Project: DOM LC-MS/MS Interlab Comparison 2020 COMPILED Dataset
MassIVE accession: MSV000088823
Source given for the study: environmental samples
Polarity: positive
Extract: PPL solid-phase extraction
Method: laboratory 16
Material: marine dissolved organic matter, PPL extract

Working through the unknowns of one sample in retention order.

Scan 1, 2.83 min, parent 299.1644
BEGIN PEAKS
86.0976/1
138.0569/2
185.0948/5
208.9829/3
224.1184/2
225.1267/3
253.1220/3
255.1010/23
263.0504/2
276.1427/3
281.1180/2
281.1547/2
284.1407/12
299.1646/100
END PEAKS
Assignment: Best ion formula, uncertain: C19H23O3+.
Annotated peaks: 299.1646 C19H23O3+ precursor; 284.1407 C18H20O3+•; 255.1010 C16H15O3+ (loss of C3H8); 253.1220 C17H17O2+ (loss of C2H6O); 225.1267 C16H17O+ (loss of C3H6O2); 224.1184 C16H16O+•; 185.0948 C13H13O+

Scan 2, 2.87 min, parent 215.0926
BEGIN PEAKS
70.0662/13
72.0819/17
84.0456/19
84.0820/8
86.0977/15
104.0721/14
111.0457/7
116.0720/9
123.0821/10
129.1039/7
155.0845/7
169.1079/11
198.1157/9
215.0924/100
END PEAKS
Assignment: No annotation.

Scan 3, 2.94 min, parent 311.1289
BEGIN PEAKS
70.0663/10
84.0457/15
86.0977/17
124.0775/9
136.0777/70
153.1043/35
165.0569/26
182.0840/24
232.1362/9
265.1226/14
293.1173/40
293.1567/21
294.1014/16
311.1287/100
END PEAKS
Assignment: Precursor loses NH3 to 294.1014, H2O to 293.1173, CH2O2 to 265.1226.

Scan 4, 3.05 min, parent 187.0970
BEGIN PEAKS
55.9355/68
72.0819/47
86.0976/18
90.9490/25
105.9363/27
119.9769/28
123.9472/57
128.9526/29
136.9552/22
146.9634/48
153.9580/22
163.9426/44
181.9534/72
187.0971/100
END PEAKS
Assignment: Reads as inorganic or metal-containing ion.

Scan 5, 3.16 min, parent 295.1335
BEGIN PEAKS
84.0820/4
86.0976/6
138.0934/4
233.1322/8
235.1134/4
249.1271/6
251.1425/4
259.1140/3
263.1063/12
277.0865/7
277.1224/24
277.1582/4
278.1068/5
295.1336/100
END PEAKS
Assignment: Precursor loses NH3 to 278.1068, H2O to 277.1224, CH4O to 263.1063, CH2O2 to 249.1271.

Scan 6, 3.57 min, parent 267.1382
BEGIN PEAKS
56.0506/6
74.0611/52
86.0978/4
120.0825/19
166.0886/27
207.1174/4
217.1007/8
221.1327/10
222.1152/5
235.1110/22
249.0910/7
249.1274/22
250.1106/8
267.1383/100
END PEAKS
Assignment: Precursor loses NH3 to 250.1106, H2O to 249.1274, CH4O to 235.1110, CH2O2 to 221.1327.

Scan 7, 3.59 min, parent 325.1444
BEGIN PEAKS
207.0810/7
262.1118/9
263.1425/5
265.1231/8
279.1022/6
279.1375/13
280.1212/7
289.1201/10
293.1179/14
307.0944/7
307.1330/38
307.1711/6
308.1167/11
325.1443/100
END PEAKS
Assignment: Precursor loses NH3 to 308.1167, H2O to 307.1330, CH4O to 293.1179, C2H4O2 to 265.1231.

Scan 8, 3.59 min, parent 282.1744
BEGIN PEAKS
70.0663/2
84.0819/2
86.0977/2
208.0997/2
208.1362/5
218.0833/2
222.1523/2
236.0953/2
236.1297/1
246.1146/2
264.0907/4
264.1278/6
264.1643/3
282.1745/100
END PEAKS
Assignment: Precursor loses H2O to 264.1643, C2H4O2 to 222.1523.

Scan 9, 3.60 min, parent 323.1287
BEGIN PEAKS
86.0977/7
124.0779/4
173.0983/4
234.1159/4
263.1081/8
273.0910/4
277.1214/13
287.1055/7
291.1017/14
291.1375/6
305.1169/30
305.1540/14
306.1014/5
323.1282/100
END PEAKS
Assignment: Reads as calcium adduct ion (CaC17H24O2Na+).

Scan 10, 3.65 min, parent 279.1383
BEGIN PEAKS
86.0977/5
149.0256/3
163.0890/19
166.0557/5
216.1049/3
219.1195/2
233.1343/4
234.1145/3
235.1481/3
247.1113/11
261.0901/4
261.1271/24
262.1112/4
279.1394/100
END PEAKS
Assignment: Precursor loses NH3 to 262.1112, H2O to 261.1271, CH4O to 247.1113, CO2 to 235.1481.

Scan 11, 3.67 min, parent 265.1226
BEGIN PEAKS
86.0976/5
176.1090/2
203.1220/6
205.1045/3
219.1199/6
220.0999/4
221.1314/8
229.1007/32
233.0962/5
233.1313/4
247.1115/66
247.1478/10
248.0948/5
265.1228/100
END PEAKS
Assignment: Precursor loses H2O to 247.1115, 2 H2O to 229.1007. Ranked ion formulas (unconfirmed): C18H17O2+, score 0.73. Under C18H17O2+: fragments: 247.1115 C18H15O+, 233.0962 C17H13O+, 229.1007 C18H13+, 221.1314 C17H17+.

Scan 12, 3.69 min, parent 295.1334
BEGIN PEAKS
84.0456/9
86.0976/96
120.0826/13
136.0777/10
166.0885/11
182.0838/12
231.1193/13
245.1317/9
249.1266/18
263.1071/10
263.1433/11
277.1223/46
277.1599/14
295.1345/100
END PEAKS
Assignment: Precursor loses H2O to 277.1223, CH4O to 263.1071.

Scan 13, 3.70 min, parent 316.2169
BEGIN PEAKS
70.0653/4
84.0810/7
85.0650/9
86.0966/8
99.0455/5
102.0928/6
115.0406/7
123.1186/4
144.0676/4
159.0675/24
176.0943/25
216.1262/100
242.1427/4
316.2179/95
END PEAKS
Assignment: Low-mass fragments fit 86.0966 C5H12N+, 85.0650 C5H9O+, 84.0810 C5H10N+.

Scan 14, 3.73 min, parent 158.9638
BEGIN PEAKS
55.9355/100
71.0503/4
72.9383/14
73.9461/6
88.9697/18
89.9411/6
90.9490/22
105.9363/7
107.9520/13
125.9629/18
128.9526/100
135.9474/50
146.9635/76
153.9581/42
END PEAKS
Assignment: Reads as inorganic or metal-containing ion.

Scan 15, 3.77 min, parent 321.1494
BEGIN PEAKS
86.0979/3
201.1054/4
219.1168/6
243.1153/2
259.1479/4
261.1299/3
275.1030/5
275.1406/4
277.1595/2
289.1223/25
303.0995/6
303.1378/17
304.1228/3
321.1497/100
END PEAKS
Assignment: Precursor loses NH3 to 304.1228, H2O to 303.1378, CH4O to 289.1223.
